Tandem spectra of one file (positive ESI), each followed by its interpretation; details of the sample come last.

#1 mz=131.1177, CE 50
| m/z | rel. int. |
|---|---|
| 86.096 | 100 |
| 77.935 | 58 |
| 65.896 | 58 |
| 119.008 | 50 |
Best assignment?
Likely formula C6H14N2O ([M+H]+, ion C6H15N2O+). Much of the strong signal is not assigned to this ion. tR 18.0 min.

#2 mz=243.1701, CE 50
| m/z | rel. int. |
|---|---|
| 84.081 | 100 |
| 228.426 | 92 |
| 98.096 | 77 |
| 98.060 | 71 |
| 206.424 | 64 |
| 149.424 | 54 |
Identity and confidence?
Ion formula probably C12H23N2O3+. (p = 0.87) The spectrum may be mixed. tR 18.0 min.
Peak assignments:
98.096 C6H12N+
98.060 C5H8NO+
84.081 C5H10N+

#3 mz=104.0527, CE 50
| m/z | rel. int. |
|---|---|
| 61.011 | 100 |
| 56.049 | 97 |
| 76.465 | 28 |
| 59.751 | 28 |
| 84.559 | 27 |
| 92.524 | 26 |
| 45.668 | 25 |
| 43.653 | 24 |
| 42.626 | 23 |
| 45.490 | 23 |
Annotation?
Composition C4H10NS+; not identified further. Possibly formed in the source. The spectrum may be mixed. tR 18.1 min.

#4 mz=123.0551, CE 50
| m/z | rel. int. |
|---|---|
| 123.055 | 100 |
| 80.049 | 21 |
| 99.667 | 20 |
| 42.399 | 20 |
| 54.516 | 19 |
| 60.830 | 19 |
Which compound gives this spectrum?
Composition C6H7N2O+; not identified further. A better scan would help confirm this. The spectrum may be mixed. tR 18.0 min.

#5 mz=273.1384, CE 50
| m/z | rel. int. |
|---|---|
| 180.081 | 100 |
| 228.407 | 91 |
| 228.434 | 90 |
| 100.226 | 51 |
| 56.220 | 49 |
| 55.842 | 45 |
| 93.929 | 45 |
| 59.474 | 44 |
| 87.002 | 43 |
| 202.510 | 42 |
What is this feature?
Composition C19H17N2+; not identified further. A better scan would help confirm this. Much of the strong signal is not assigned to this ion. tR 18.0 min.

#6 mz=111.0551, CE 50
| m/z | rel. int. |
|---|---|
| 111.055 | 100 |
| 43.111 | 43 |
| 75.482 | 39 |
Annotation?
Ion formula probably C5H7N2O+. Possibly formed in the source. tR 18.1 min.

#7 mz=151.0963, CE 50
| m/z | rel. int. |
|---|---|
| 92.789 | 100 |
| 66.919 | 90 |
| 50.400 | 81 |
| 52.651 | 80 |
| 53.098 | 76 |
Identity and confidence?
Ion formula probably C6H15O4+. A better scan would help confirm this. Much of the strong signal is not assigned to this ion. The spectrum may be mixed. tR 18.1 min.

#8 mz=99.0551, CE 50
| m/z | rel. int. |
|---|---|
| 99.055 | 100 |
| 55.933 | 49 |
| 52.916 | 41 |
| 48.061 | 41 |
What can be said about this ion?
Ion formula probably C4H7N2O+. Possibly formed in the source. tR 18.1 min.

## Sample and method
Instrument: Thermo Orbitrap Exploris 240
Sample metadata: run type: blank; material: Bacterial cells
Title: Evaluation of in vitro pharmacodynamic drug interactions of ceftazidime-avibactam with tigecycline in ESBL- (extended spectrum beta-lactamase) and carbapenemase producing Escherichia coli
